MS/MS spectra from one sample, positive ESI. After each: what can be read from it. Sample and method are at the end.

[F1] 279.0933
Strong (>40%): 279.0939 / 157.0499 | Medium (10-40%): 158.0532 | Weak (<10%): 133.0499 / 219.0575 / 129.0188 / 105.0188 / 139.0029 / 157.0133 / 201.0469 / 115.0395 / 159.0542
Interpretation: Tentative composition C18H16OP+. Eluted at 2 s.

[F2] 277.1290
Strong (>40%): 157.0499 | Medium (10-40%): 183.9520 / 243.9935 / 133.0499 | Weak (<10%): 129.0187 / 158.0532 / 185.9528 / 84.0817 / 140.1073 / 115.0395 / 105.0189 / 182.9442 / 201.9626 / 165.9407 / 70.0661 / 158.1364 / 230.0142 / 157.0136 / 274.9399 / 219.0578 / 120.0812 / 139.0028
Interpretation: Likely Triethyl citrate, CCOC(=O)CC(O)(CC(=O)OCC)C(=O)OCC or a close isomer (C12H20O7, [M+H]+). Eluted at 88 s.
Possible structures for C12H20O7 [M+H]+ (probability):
Triethyl citrate, CCOC(=O)CC(O)(CC(=O)OCC)C(=O)OCC 37%
none of these 63%
Annotated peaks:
m/z 129.0187 C5H5O4+
m/z 115.0395 C5H7O3+
m/z 105.0189 C3H5O4+

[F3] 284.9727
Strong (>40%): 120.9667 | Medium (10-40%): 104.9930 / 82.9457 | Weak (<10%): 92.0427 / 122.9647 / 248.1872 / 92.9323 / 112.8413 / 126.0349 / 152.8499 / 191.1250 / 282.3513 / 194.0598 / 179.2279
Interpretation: Reads as inorganic or metal-containing ion. Eluted at 71 s.

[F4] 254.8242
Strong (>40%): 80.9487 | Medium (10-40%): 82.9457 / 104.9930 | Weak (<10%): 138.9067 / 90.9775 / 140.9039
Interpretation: Reads as inorganic or metal-containing ion. Eluted at 73 s.

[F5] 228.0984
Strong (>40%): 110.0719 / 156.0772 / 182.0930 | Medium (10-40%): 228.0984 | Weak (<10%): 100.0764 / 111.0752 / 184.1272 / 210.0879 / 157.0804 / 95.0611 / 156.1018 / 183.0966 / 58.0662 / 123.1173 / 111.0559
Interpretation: Likely 2-(1-carboxyethylamino)-3-(1H-imidazol-5-yl)propanoic acid, CC(NC(Cc1cnc[nH]1)C(=O)O)C(=O)O or a close isomer (C9H13N3O4, [M+H]+). Eluted at 86 s.
Annotated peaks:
m/z 228.0984 C9H14N3O4+ precursor
m/z 210.0879 C9H12N3O3+ (H2O lost)
m/z 182.0930 C8H12N3O2+ (CH2O2 lost)
m/z 156.0772 C6H10N3O2+ (C3H4O2 lost)
m/z 110.0719 C5H8N3+
m/z 100.0764 C5H10NO+

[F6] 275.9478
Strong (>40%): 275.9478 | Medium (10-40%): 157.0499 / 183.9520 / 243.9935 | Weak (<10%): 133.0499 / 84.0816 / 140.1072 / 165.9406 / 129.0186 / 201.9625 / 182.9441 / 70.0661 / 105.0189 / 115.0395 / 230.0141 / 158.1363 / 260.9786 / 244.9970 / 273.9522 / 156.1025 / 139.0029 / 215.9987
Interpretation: Unknown. Eluted at 88 s.

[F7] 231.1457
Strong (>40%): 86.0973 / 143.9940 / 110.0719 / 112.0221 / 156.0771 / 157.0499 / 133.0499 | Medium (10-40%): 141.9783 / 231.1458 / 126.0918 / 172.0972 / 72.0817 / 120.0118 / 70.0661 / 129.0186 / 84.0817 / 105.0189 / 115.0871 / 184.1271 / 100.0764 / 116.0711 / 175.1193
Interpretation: C9H19N4O3+; most likely C9H18N4O3 as [M+H]+. No structure assigned. Eluted at 89 s.
Annotated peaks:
m/z 231.1458 C9H19N4O3+ precursor
m/z 175.1193 C6H15N4O2+ (C3H4O lost)
m/z 172.0972 C8H14NO3+ (CH5N3 lost)
m/z 156.0771 C6H10N3O2+ (C3H9NO lost)
m/z 126.0918 C7H12NO+
m/z 116.0711 C5H10NO2+
m/z 115.0871 C5H11N2O+
m/z 110.0719 C5H8N3+
m/z 100.0764 C5H10NO+
m/z 86.0973 C5H12N+
m/z 84.0817 C5H10N+
m/z 72.0817 C4H10N+
m/z 70.0661 C4H8N+

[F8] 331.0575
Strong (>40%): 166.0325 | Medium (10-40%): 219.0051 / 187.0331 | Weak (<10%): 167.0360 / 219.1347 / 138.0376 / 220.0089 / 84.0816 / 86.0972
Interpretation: The ion at 166.0325 would be the monomer if this is a proton-bound dimer. Formula candidates: C16H15N2O2S2+ 0.50; C10H16N2NaO7S+ 0.27. If right, neutral C16H14N2O2S2, [M+H]+. Assuming C16H15N2O2S2+: fragment formulas: 219.0051 C10H7N2S2+, 187.0331 C10H7N2S+, 166.0325 C8H8NOS+, 138.0376 C7H8NS+. Eluted at 91 s.

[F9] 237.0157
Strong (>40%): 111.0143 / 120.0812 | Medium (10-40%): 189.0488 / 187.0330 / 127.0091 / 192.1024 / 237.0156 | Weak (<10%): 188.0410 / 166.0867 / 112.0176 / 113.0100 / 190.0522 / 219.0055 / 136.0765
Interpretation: C10H9N2OS2+; most likely C10H8N2OS2 as [M+H]+. No structure assigned. Likely class: Pyridines and derivatives. Eluted at 92 s.
Possible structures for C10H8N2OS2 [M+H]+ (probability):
2-pyridin-2-ylsulfinylsulfanylpyridine, [O-][S+](Sc1ccccn1)c1ccccn1 43%
1-oxido-2-(pyridin-2-yldisulfanyl)pyridin-1-ium, [O-][n+]1ccccc1SSc1ccccn1 7%
4-pyridin-4-ylsulfinylsulfanylpyridine, O=S(Sc1ccncc1)c1ccncc1 4%
none of these 46%
Annotated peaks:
m/z 237.0156 C10H9N2OS2+ precursor
m/z 189.0488 C10H9N2S+ (OS lost)
m/z 187.0330 C10H7N2S+ (H2OS lost)
m/z 127.0091 C5H5NOS+•
m/z 111.0143 C5H5NS+•

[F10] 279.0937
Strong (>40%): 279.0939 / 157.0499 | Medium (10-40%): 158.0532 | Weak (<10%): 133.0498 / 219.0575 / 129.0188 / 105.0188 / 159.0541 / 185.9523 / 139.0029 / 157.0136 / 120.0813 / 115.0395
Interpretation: Tentative composition C18H16OP+. Eluted at 92 s.

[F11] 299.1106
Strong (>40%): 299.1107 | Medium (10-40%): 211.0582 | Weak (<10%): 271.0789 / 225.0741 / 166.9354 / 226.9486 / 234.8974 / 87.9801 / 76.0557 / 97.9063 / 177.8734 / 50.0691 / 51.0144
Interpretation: Tentatively Triethyl citrate, CCOC(=O)CC(O)(CC(=O)OCC)C(=O)OCC (C12H20O7, [M+Na]+). Likely class: Carboxylic acids and derivatives. This scan alone may not settle the call. Eluted at 58 s.
Possible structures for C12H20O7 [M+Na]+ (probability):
Triethyl citrate, CCOC(=O)CC(O)(CC(=O)OCC)C(=O)OCC 52%
none of these 48%
Annotated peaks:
m/z 299.1107 C12H20NaO7+ precursor
m/z 271.0789 C10H16NaO7+ (C2H4 lost)
m/z 225.0741 C9H14NaO5+ (C3H6O2 lost)
m/z 211.0582 C8H12NaO5+ (C4H8O2 lost)

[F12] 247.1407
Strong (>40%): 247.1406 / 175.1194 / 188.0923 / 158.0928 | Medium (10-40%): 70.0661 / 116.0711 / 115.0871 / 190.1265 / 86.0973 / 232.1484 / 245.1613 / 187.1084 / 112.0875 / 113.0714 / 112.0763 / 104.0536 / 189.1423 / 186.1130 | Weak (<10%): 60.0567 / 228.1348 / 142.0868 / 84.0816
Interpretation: C9H19N4O4+; most likely C9H18N4O4 as [M+H]+. No structure assigned. Likely class: Carboxylic acids and derivatives. Eluted at 88 s.
Possible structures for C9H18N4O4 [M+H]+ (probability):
CC(O)C(=O)NC(CCCNC(=N)N)C(=O)O (in silico) 19%
none of these 81%
Annotated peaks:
m/z 247.1406 C9H19N4O4+ precursor
m/z 188.0923 C8H14NO4+ (CH5N3 lost)
m/z 187.1084 C8H15N2O3+ (CH4N2O lost)
m/z 175.1194 C6H15N4O2+ (C3H4O2 lost)
m/z 158.0928 C6H12N3O2+ (C3H7NO2 lost)
m/z 142.0868 C7H12NO2+
m/z 116.0711 C5H10NO2+
m/z 115.0871 C5H11N2O+
m/z 113.0714 C5H9N2O+
m/z 112.0875 C5H10N3+
m/z 112.0763 C6H10NO+
m/z 86.0973 C5H12N+
m/z 84.0816 C5H10N+
m/z 70.0661 C4H8N+

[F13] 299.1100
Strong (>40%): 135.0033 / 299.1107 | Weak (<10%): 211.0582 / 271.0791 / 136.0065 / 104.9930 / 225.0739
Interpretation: Tentative composition C12H20NaO7+. This scan alone may not settle the call. Some main peaks are unassigned, so the spectrum may be mixed. Eluted at 80 s.

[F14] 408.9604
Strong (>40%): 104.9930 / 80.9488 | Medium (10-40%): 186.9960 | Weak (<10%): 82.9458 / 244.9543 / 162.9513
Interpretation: Probably not a sample metabolite as such: salt cluster ion, C8H12O8ClNa6+. Eluted at 72 s.

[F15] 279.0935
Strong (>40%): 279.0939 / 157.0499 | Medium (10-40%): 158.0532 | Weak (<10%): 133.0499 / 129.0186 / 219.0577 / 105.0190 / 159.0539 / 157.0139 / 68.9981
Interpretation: Tentative composition C18H16OP+. Eluted at 36 s.

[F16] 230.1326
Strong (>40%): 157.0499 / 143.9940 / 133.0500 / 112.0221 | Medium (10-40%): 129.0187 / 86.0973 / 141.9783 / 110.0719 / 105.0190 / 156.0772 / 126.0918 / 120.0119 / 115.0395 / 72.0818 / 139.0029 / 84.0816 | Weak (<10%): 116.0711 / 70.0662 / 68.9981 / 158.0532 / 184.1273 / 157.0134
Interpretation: By mass alone: 126.0918 C7H12NO+, 110.0719 C5H8N3+. Commonly read as 110.0719 (histidine immonium), though other structures fit. Eluted at 91 s.

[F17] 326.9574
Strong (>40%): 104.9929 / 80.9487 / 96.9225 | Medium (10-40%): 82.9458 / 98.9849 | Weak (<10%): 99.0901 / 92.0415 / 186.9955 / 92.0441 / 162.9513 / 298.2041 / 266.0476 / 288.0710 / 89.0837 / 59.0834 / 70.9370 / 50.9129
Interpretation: Probably not a sample metabolite as such: salt cluster ion, C6H9O6ClNa5+. Eluted at 73 s.

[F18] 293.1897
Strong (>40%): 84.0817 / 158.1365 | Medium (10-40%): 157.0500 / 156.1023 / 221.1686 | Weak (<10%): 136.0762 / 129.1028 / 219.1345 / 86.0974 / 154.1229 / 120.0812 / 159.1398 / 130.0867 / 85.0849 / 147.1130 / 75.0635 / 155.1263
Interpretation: By mass alone: 129.1028 C6H13N2O+. Eluted at 90 s.

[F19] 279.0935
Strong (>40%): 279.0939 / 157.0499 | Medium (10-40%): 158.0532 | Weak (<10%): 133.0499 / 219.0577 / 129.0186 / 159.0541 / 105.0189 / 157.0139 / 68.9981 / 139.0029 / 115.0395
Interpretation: Tentative composition C18H16OP+. Eluted at 58 s.

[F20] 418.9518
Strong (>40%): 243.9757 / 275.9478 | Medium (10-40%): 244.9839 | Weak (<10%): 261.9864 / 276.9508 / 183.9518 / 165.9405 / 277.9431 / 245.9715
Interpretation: Reads as inorganic or metal-containing ion. Eluted at 88 s.

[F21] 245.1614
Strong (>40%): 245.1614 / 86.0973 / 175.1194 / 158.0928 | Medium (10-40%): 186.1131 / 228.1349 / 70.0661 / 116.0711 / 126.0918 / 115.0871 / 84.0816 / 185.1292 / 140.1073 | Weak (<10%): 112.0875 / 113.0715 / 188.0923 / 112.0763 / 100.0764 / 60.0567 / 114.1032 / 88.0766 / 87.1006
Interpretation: Tentatively C4:0 N-Acyl Arginine, CCCC(=O)NC(CCCNC(=N)N)C(=O)O or a related isomer (C10H20N4O3, [M+H]+). This structure is predicted, not taken from a compound database. Eluted at 89 s.
Possible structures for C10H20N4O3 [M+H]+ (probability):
C4:0 N-Acyl Arginine, CCCC(=O)NC(CCCNC(=N)N)C(=O)O (in silico) 56%
none of these 44%
Annotated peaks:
m/z 245.1614 C10H21N4O3+ precursor
m/z 228.1349 C10H18N3O3+ (NH3 lost)
m/z 186.1131 C9H16NO3+ (CH5N3 lost)
m/z 185.1292 C9H17N2O2+ (CH4N2O lost)
m/z 175.1194 C6H15N4O2+ (C4H6O lost)
m/z 158.0928 C6H12N3O2+ (C4H9NO lost)
m/z 140.1073 C8H14NO+
m/z 126.0918 C7H12NO+
m/z 116.0711 C5H10NO2+
m/z 115.0871 C5H11N2O+
m/z 114.1032 C5H12N3+
m/z 113.0715 C5H9N2O+
m/z 112.0875 C5H10N3+
m/z 112.0763 C6H10NO+
m/z 100.0764 C5H10NO+
m/z 88.0766 C4H10NO+
m/z 86.0973 C5H12N+
m/z 84.0816 C5H10N+
m/z 70.0661 C4H8N+

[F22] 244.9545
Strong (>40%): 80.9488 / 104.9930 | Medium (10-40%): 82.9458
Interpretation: Reads as inorganic or metal-containing ion. Eluted at 72 s.

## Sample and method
Source: Homo sapiens
Instrument: Q Exactive
Run details: treatment: Butyrate; time: 24 h; material: cultured cells
Data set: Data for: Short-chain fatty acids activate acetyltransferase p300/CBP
